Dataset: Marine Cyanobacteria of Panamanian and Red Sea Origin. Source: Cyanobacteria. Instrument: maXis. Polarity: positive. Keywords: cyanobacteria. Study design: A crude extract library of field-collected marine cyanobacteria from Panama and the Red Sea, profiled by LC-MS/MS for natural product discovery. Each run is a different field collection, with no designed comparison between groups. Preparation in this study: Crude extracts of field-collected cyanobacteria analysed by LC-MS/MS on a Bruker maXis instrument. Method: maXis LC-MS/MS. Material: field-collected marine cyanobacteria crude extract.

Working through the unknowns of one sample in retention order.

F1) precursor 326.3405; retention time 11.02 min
326.3417 100 C21H44NO+ (precursor)
256.2615 49 C16H34NO+ (C5H10 lost)
158.1427 8
256.2971 7 C17H38N+ (C4H6O lost)
258.2674 6
285.2843 6
257.2708 4
Call: Ion C21H44NO+, likely [M+H]+ of C21H43NO; structure open. Confidence 0.94.
Ranked candidates for C21H43NO [M+H]+: amylamine-C16:0, CCCCCCCCCCCCCCCC(=O)NCCCCC, p=16% | N-(3-methylbutyl)hexadecanamide, CCCCCCCCCCCCCCCC(=O)NCCC(C)C, p=10% | CCCCCCCCCCCCCCCC(=O)NCC(C)CC (in silico), p=6% | not listed, p=68%

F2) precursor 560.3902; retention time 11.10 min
560.3904 100 C31H55NNaO6+ (precursor)
179.0717 60 C10H11O3+
197.0821 55 C10H13O4+
151.0753 38 C9H11O2+
558.3751 28
391.2074 27 C20H32NaO6+
257.1043 24
279.0802 23
369.2214 19 C18H34NaO6+
448.2714 18 C23H39NNaO6+
503.3353 17 C28H48NaO6+ (C3H7N lost)
198.0847 17
280.1034 16
258.1024 16
Call: Tentative composition C31H55NNaO6+. Confidence 0.59.

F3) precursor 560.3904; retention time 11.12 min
560.3918 100 C31H55NNaO6+ (precursor)
558.3758 43
197.0777 31 C8H14NaO4+
151.0753 21 C9H11O2+
320.1474 15 C15H23NNaO5+
179.0706 12 C10H11O3+
181.1174 11
448.2641 11 C23H39NNaO6+
503.3503 11
336.1347 10
558.4767 10
236.1304 9 C13H18NO3+
239.0945 9
198.0835 8
Call: Tentative composition C31H55NNaO6+. Confidence 0.59.

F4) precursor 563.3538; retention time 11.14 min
563.3544 100 C30H52NaO8+ (precursor)
560.3898 42
179.0714 28 C10H11O3+
561.3954 28
197.0824 24 C10H13O4+
151.0753 13 C9H11O2+
448.2703 10
391.2076 10 C20H32NaO6+
503.3349 10 C28H48NaO6+ (C2H4O2 lost)
451.2301 8 C22H36NaO8+
135.0708 7
134.0995 6
279.0806 6
236.1275 6
Call: Tentative composition C30H52NaO8+. Confidence 0.63.

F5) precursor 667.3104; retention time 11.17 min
667.3120 100 C38H43N4O7+ (precursor)
549.2836 28
566.2830 18
422.2439 16
649.3102 15
451.2115 15
465.2223 14
593.2734 14 C35H37N4O5+ (C3H6O2 lost)
664.4228 14
665.2862 11
492.2225 10
550.2795 10 C32H40NO7+
450.2883 10
567.3003 9
Call: Ion C38H43N4O7+, likely [M+H]+ of C38H42N4O7; structure open. A better scan would help confirm this. Confidence 0.87.
Ranked candidates for C38H42N4O7 [M+H]+: C=Cc1c(C)c2cc3nc(c4c5nc(cc6[nH]c(cc1[nH]2)c(C)c6CC)C(C)=C5C(=O)OC4(O)C(=O)OCC)C(CCC(=O)OCC)C3C, p=36% | COC(=O)CCC1=C(C)C2=NC1=CC1=NC(=Cc3[nH]c(c(=C(C)O)c3C)=CC3=NC(=C2)C(CCC(=O)OC)=C3C)C(C)=C1CCC(=O)OC, p=5% | CCOC(=O)CC(O)=c1c(C)c2[nH]c1=CC1=NC(=CC3=NC(=CC4=NC(=C2)C(C)=C4CCC(=O)OC)C(CCC(=O)OC)=C3C)C(C)=C1C, p=3% | not listed, p=56%

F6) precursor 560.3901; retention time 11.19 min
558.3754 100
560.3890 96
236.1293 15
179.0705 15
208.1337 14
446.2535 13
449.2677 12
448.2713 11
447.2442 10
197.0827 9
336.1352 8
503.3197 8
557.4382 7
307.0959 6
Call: Tentative composition C31H55NNaO6+. A better scan would help confirm this.

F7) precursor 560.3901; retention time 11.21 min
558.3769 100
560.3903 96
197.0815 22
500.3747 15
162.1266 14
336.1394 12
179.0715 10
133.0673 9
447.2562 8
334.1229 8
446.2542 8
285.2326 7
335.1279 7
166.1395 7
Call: Tentative composition C31H55NNaO6+. A better scan would help confirm this.

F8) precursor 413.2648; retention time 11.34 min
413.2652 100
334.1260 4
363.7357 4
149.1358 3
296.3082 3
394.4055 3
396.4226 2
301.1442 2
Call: Tentative composition C24H38NaO4+. A better scan would help confirm this.

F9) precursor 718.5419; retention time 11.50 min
542.5141 100 C33H68NO4+
368.2625 87
524.5033 80 C33H66NO3+
284.2967 65 C18H38NO+
543.5207 46
369.2621 45
718.5444 45 C39H76NO10+ (precursor)
266.2829 41 C18H36N+
525.5074 37
258.2433 17 C15H32NO2+
370.2594 17 C20H36NO5+
701.5397 14
303.3130 13
286.3044 13
Call: Likely CCCCCCCCCCCCCCCC(O)C(COC1OC(C(=O)O)C(O)C(O)C1O)NC(=O)C(O)CCCCCCCCCCCCC or a close isomer (C39H75NO10, [M+H]+). Class: Sphingolipids. Confidence 0.71.
Ranked candidates for C39H75NO10 [M+H]+: CCCCCCCCCCCCCCCC(O)C(COC1OC(C(=O)O)C(O)C(O)C1O)NC(=O)C(O)CCCCCCCCCCCCC, p=71% | not listed, p=29%

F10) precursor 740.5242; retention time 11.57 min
740.5249 100 C39H76NNaO8P+ (precursor)
564.4912 33
565.4910 26
163.0777 19
738.6233 18
253.0695 15
181.0500 14 C9H9O4+
736.6104 12
738.4720 11
207.0622 10 C9H12NaO4+
737.4948 10
300.1588 10
320.1263 10
374.2166 10
Call: Tentative composition C39H76NNaO8P+. Another ion of the same compound would help confirm this. Confidence 0.69.

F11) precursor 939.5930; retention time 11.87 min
939.5961 100 C56H84NaO10+ (precursor)
528.3003 5
472.2350 4
935.6345 3
416.1794 3
527.4033 3 C32H56NaO4+
416.2243 3
527.2980 2
529.3073 2
936.6339 2
921.3953 2
751.4352 2
936.6960 2
334.0968 2
Call: Tentatively CC(C)(C)c1cc(CCC(=O)OCC(CO)(COC(=O)CCc2cc(C(C)(C)C)c(O)c(C(C)(C)C)c2)COC(=O)CCc2cc(C(C)(C)C)c(O)c(C(C)(C)C)c2)cc(C(C)(C)C)c1O or a related isomer (C56H84O10, [M+Na]+). A better scan would help confirm this. Confidence 0.51.
Ranked candidates for C56H84O10 [M+Na]+: CC(C)(C)c1cc(CCC(=O)OCC(CO)(COC(=O)CCc2cc(C(C)(C)C)c(O)c(C(C)(C)C)c2)COC(=O)CCc2cc(C(C)(C)C)c(O)c(C(C)(C)C)c2)cc(C(C)(C)C)c1O, p=31% | COCC(COC(=O)CCc1cc(C(C)C)c(O)c(C(C)(C)C)c1)(COC(=O)CCc1cc(C(C)(C)C)c(O)c(C(C)(C)C)c1)COC(=O)CCc1cc(C(C)(C)C)c(O)c(C(C)(C)C)c1, p=5% | not listed, p=64%

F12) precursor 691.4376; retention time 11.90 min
691.4399 100 C37H64NaO10+ (precursor)
251.0914 49
205.0855 16
223.0930 14 C10H16NaO4+
631.4180 14 C35H60NaO8+ (C2H4O2 lost)
269.1021 13
632.4183 10
325.1595 10
233.0770 10 C11H14NaO4+
689.4829 9
519.2968 9 C27H44NaO8+
688.4714 7
579.3078 6 C29H48NaO10+
519.3525 5
Call: Tentative composition C37H64NaO10+. Confidence 0.59.

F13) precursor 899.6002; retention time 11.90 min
219.1748 100 C15H23O+
899.6002 72 C56H83O9+ (precursor)
591.2571 17 C34H39O9+
220.1772 16
623.2806 10
592.2693 9
563.2583 6 C33H39O8+
622.2952 5
559.2313 4 C33H35O8+
146.1172 4
203.1401 4
261.1809 4
545.2191 3
625.2798 3
Call: Tentative composition C56H83O9+. Another ion of the same compound would help confirm this. Confidence 0.58.

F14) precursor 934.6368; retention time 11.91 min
415.1736 100
471.2358 96
934.6378 93 C56H88NO10+ (precursor)
527.2990 82 C31H43O7+
932.5955 40
749.4211 35 C44H61O10+
931.5858 34
565.2362 30
219.1767 30 C15H23O+
472.2418 30
563.2247 28
528.3010 26
583.3575 26 C35H51O7+
593.2763 25 C34H41O9+
Call: Tentative composition C56H88NO10+. Another ion of the same compound would help confirm this. Confidence 0.79.

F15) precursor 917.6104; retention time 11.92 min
749.4263 100 C44H61O10+
415.1757 94 C23H27O7+
471.2373 87
527.2995 76 C31H43O7+
750.4295 49
693.3643 46 C40H53O10+
528.3034 31
416.1783 29
694.3676 25
472.2429 23
731.4149 23 C44H59O9+
805.4850 22 C48H69O10+
806.4890 18
751.4298 17
Call: Tentative composition C56H85O10+. Another ion of the same compound would help confirm this. Confidence 0.73.

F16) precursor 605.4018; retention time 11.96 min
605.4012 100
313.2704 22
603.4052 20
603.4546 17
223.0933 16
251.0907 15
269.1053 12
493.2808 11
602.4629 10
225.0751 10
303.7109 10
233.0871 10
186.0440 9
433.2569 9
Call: Tentative composition C33H58NaO8+. A better scan would help confirm this.

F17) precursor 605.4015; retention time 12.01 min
605.4027 100 C33H58NaO8+ (precursor)
225.0759 24
207.0650 15
493.2740 14 C25H42NaO8+
433.2528 9 C23H38NaO6+
494.2800 9
179.0699 8
381.1547 6 C17H26NaO8+
545.3807 6 C31H54NaO6+ (C2H4O2 lost)
161.0583 6
197.0810 6 C10H13O4+
151.0736 5
603.4560 4
321.1338 4
Call: Ion C33H58NaO8+, likely [M+Na]+ of C33H58O8; structure open. Confidence 0.78.

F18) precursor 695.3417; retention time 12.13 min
695.3430 100 C40H47N4O7+ (precursor)
593.2754 78 C35H37N4O5+
594.2797 25
503.2442 22
549.2816 18
693.4516 17
692.5032 15
692.4633 13
691.4543 12
595.2838 10
251.0927 9
504.2433 9
691.5132 9
680.5582 8
Call: Tentative composition C40H47N4O7+. A better scan would help confirm this. Confidence 0.69.

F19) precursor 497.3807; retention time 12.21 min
181.0500 100 C9H9O4+
255.1227 73 C13H19O5+
109.0647 33 C7H9O+
199.0605 30 C9H11O5+
153.0543 29 C8H9O3+
495.3389 16
256.1276 13
182.0513 12
137.0553 8
200.0619 5
260.0552 5
251.1992 5 C16H27O2+
455.3153 5
135.0462 5
Call: Ion C29H53O6+, likely [M+H]+ of C29H52O6; structure open. A better scan would help confirm this. Confidence 0.76.

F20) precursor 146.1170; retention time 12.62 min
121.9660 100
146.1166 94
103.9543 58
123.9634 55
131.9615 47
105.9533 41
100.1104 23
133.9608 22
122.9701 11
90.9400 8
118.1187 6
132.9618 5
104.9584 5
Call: Reads as inorganic or metal-containing ion. Confidence 0.80.

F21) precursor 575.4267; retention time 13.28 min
575.4285 100 C33H60NaO6+ (precursor)
463.3036 15 C25H44NaO6+
464.3081 4
351.1801 3 C17H28NaO6+
352.1824 2
573.3878 2
465.3152 1 C25H46NaO6+
573.4233 1
221.0413 1 C9H10NaO5+
573.2842 1
239.0520 1
240.0665 1
333.1624 1
Call: Tentative composition C33H60NaO6+. A better scan would help confirm this. Confidence 0.68.

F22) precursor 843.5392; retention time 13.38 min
565.2411 100 C33H33N4O5+
503.2413 71 C32H31N4O2+
843.5423 70 C53H71N4O5+ (precursor)
504.2471 35
521.2550 34 C32H33N4O3+
566.2488 27
783.5870 15
522.2598 11
567.2473 11
671.4488 8
840.6609 8
614.4263 8
649.4763 8
505.2531 8
Call: Ion C53H71N4O5+, likely [M+H]+ of C53H70N4O5; structure open. A better scan would help confirm this. Confidence 0.71.
Ranked candidates for C53H70N4O5 [M+H]+: Aristophyll-C, C=Cc1c(C)c2cc3nc(c4c5[nH]c(cc6nc(cc1[nH]2)C(C)=C6CC)c(C)c5C(=O)OC4=O)C(CCC(=O)OCC=C(C)CCCC(C)CCCC(C)CCCC(C)C)C3C, p=25% | C=CC1=C(C)c2cc3[nH]c(c4c5[nH]c(cc6nc(cc1n2)C(C)=C6CC)c(C)c5C(=O)OC4=O)C(CCC(=O)OCC(C)=CCCC(C)CCCC(C)CCCC(C)CC)C3C, p=3% | not listed, p=72%

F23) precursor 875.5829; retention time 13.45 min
875.5845 100 C48H84NaO12+ (precursor)
872.6221 62
873.6262 41
323.1134 31
305.1029 19
815.5624 17 C46H80NaO10+ (C2H4O2 lost)
259.0941 13
812.6033 10
287.0922 9
445.2537 8
324.1157 7
420.1987 6
703.4389 6 C38H64NaO10+
362.1648 6
Call: Tentative composition C48H84NaO12+. Confidence 0.57.

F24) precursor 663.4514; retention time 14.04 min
495.2632 100 C30H40O4P+
663.4487 92 C42H64O4P+ (precursor)
439.2044 48 C26H32O4P+
496.2670 41
607.3894 33 C38H56O4P+ (C4H8 lost)
552.3335 22
608.3951 19
551.3279 18 C34H48O4P+
383.1429 14 C22H24O4P+
441.2096 13
440.2058 11
497.2751 11
661.4390 10
661.5702 10
Call: [M+H]+ of C42H63O4P, probably Tris(2,4-di-tert-butylphenyl)phosphate, CC(C)(C)c1ccc(OP(=O)(Oc2ccc(C(C)(C)C)cc2C(C)(C)C)Oc2ccc(C(C)(C)C)cc2C(C)(C)C)c(C(C)(C)C)c1. Class: Organic phosphoric acids and derivatives. Confidence 0.74.
Ranked candidates for C42H63O4P [M+H]+: Tris(2,4-di-tert-butylphenyl)phosphate, CC(C)(C)c1ccc(OP(=O)(Oc2ccc(C(C)(C)C)cc2C(C)(C)C)Oc2ccc(C(C)(C)C)cc2C(C)(C)C)c(C(C)(C)C)c1, p=74% | not listed, p=26%

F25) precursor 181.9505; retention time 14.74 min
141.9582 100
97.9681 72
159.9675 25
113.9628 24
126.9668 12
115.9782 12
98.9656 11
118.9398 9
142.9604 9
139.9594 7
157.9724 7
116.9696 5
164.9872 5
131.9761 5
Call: Reads as inorganic or metal-containing ion. Confidence 0.80.
